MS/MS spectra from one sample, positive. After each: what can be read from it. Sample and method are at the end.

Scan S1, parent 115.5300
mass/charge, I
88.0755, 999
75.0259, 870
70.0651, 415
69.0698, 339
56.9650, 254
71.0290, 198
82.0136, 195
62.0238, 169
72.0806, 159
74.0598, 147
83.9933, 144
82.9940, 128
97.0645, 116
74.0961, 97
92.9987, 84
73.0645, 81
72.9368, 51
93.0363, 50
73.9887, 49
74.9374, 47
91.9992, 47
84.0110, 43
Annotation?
Formula: undetermined. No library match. RT 14.6 min.

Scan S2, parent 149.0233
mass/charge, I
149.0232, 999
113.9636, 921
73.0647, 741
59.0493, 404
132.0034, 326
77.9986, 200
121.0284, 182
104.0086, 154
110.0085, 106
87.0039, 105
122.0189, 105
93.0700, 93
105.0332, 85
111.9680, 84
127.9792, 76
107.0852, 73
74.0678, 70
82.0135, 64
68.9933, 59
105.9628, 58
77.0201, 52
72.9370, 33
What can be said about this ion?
Best ion formula, uncertain: C8H5O3+. A better scan would help confirm this. Some main peaks are unassigned, so the spectrum may be mixed. RT 14.4 min.

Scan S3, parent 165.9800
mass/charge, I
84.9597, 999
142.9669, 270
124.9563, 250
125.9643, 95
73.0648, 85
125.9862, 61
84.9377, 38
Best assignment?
Reads as inorganic or metal-containing ion. RT 14.5 min.

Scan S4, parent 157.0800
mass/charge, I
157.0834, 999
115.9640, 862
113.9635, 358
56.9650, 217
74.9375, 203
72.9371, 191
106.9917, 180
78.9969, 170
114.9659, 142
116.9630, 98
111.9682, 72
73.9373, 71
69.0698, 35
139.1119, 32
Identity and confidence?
Reads as inorganic or metal-containing ion. A better scan would help confirm this. RT 14.6 min.

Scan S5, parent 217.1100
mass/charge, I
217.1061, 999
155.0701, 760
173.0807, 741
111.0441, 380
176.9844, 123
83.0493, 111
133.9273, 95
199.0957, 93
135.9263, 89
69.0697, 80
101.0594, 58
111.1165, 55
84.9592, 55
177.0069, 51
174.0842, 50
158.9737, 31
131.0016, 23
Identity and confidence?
By mass alone: 111.1165 C8H15+, 83.0493 C5H7O+, 69.0697 C5H9+. Formula: undetermined. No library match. RT 14.4 min.

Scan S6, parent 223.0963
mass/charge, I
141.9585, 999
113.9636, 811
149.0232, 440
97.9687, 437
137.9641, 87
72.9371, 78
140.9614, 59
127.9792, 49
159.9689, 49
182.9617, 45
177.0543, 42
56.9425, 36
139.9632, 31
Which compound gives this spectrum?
Likely Diethyl phthalate, CCOC(=O)c1ccccc1C(=O)OCC (C12H14O4, [M+H]+). Some main peaks are unassigned, so the spectrum may be mixed. RT 14.5 min.

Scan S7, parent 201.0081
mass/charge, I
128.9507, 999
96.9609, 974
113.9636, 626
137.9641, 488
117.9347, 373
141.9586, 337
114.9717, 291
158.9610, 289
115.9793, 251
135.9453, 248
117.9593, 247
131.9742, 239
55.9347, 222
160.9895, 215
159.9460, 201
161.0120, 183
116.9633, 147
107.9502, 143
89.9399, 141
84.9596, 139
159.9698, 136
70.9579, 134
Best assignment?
Reads as inorganic or metal-containing ion. RT 14.5 min.

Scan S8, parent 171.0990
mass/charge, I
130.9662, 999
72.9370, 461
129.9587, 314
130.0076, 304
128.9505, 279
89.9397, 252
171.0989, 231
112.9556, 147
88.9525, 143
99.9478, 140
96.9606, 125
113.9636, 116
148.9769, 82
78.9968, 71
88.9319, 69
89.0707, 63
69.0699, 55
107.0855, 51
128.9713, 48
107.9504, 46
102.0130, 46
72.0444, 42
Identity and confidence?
The ion is C7H16NaO3+. Another ion of the same compound would help confirm this. Some main peaks are unassigned, so the spectrum may be mixed. RT 14.5 min.

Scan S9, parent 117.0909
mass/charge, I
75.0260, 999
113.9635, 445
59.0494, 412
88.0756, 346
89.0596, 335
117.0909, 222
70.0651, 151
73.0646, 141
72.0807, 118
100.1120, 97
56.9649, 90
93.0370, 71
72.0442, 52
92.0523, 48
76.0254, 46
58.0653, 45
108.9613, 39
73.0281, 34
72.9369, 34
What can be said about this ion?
Mass differences fit C2H4 to 89.0596. By mass alone: 89.0596 C4H9O2+, 88.0756 C4H10NO+, 72.0807 C4H10N+, 72.0442 C3H6NO+, 70.0651 C4H8N+, 59.0494 C3H7O+. Commonly read as 89.0596 (polyethylene glycol unit), 70.0651 (proline immonium), though other structures fit. Formula: undetermined. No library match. RT 14.5 min.

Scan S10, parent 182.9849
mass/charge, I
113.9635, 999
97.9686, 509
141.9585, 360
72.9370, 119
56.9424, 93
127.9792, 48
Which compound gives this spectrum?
Reads as inorganic or metal-containing ion. RT 14.5 min.

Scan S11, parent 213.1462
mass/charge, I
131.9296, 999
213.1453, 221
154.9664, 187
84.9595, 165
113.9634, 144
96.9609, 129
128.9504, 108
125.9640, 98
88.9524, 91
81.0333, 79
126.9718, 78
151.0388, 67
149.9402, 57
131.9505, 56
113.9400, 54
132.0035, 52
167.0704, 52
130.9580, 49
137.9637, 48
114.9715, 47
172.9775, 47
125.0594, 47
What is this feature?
The ion is C10H22NaO3+. Another ion of the same compound would help confirm this. Some main peaks are unassigned, so the spectrum may be mixed. RT 14.6 min.

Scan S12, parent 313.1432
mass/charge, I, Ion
91.0541, 999, C7H7+
149.0231, 439, C8H5O3+ (C11H16O lost)
230.8895, 226, 
202.8945, 195, 
174.8997, 138, 
248.9006, 62, 
84.9597, 43, 
220.9048, 35, 
92.0571, 32, 
Which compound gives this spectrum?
[M+H]+ of C19H20O4; a weak lead is Benzyl butyl phthalate, CCCCOC(=O)c1ccccc1C(=O)OCc1ccccc1 or something close to it. Class: Benzene and substituted derivatives. RT 14.5 min.
Candidates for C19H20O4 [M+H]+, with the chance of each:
- 51% Benzyl butyl phthalate, CCCCOC(=O)c1ccccc1C(=O)OCc1ccccc1
- 49% none of these

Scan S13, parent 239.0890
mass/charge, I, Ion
105.0334, 999, C7H5O+ (C3H11NaO4 lost)
163.0752, 874, C10H11O2+ (H5NaO3 lost)
239.0886, 590, precursor
59.0493, 350, C3H7O+ (C7H9NaO4 lost)
113.9635, 213, 
141.9593, 71, 
91.0539, 65, C7H7+ (C3H9NaO5 lost)
139.9630, 62, 
137.9642, 60, 
198.0215, 54, 
126.9642, 50, C2NaO5+ (C8H16 lost)
156.9795, 50, 
162.9698, 47, 
155.9754, 46, 
197.9834, 44, 
149.0597, 42, C9H9O2+ (CH7NaO3 lost)
84.9595, 42, 
103.0750, 41, C5H11O2+ (C5H5NaO3 lost)
136.9935, 39, 
236.8370, 38, 
What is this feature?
[M+Na]+ of C10H16O5; best candidate, uncertain: Lactone G (AA-DEG), O=C1CCCCC(=O)OCCOCCO1. Another ion of the same compound would help confirm this. RT 14.5 min.

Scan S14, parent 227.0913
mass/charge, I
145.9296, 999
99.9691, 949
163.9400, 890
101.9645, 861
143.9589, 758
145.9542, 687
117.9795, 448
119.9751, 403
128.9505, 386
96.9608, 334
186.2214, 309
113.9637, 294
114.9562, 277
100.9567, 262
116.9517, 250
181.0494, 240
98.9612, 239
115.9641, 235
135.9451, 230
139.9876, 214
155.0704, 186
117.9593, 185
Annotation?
Likely formula C11H14O5 ([M+H]+, ion C11H15O5+). Some main peaks are unassigned, so the spectrum may be mixed. RT 14.4 min.

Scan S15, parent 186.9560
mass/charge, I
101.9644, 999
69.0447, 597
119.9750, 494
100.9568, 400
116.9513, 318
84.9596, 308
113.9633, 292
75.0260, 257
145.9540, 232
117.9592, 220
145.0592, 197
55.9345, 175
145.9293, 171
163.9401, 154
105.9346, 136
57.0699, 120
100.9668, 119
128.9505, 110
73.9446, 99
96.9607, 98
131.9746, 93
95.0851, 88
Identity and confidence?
Reads as inorganic or metal-containing ion. RT 14.4 min.

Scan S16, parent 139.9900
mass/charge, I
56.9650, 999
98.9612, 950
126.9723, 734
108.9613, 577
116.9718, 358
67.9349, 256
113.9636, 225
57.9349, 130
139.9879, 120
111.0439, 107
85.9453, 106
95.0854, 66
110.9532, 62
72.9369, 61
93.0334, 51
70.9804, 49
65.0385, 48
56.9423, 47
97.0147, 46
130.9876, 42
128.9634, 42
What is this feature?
Reads as inorganic or metal-containing ion. RT 14.4 min.

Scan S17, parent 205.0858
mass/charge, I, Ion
149.0232, 999, C8H5O3+ (C4H8 lost)
113.9637, 559, 
57.0700, 173, C4H9+ (C8H4O3 lost)
163.9401, 144, 
145.9295, 137, 
87.0439, 89, C4H7O2+ (C8H6O lost)
96.9609, 84, 
72.9370, 74, 
128.9506, 73, 
150.0267, 71, 
133.0075, 41, 
97.0282, 34, 
137.9641, 32, 
Identity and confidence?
[M+H-H2O]+ of C12H14O4; a weak lead is Monobutyl phthalate, CCCCOC(=O)c1ccccc1C(=O)O or something close to it. RT 14.6 min.
Candidates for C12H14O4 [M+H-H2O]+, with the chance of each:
- 28% Monobutyl phthalate, CCCCOC(=O)c1ccccc1C(=O)O
- 72% none of these

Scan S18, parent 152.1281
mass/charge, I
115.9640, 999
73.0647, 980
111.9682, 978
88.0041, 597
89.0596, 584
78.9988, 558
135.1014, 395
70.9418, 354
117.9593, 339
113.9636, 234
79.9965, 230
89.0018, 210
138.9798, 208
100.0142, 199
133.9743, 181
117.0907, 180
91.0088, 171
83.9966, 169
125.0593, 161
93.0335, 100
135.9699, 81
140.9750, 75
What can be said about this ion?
The ion is C6H18NO3+. Some main peaks are unassigned, so the spectrum may be mixed. RT 14.5 min.

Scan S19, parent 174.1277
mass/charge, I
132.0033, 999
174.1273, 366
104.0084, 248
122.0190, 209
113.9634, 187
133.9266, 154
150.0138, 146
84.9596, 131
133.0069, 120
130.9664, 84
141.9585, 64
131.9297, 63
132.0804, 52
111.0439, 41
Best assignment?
Best ion formula, uncertain: C12H16N+. The call may need more than this one scan. Some main peaks are unassigned, so the spectrum may be mixed. RT 14.6 min.

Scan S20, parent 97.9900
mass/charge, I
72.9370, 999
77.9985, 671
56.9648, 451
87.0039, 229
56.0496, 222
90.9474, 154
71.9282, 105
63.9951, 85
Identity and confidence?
Reads as inorganic or metal-containing ion. A better scan would help confirm this. RT 14.5 min.

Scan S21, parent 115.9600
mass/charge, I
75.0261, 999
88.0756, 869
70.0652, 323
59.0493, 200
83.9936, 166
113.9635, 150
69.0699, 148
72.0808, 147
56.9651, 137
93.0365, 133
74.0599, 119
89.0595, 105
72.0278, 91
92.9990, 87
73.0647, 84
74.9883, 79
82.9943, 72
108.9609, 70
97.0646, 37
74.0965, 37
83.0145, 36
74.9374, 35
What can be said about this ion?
Formula: undetermined. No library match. RT 14.6 min.

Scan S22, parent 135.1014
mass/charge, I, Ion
73.0648, 999, C4H9O+ (C2H6O2 lost)
89.0596, 217, C4H9O2+ (C2H6O lost)
74.0679, 32, 
117.0907, 30, 
Best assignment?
Likely 2-(2-Ethoxyethoxy)ethanol, CCOCCOCCO (C6H14O3, [M+H]+). Class: Organooxygen compounds. RT 14.6 min.
Candidates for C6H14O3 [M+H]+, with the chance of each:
- 80% 2-(2-Ethoxyethoxy)ethanol, CCOCCOCCO
- 20% none of these

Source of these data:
Listed for the study as a whole: Bacteria, Fungi
Mass spectrometer: Q Exactive Plus
Study design: Thirty wood species were naturally inoculated, wetted and held at high humidity to study how wood extractive chemistry relates to microbial growth. Wood shavings and surface swab extracts were profiled by reverse phase LC-MS/MS.
Method: reverse phase LC-MS/MS, Q Exactive Plus
Material: wood shavings extract
Extract: 50% methanol soak
Title: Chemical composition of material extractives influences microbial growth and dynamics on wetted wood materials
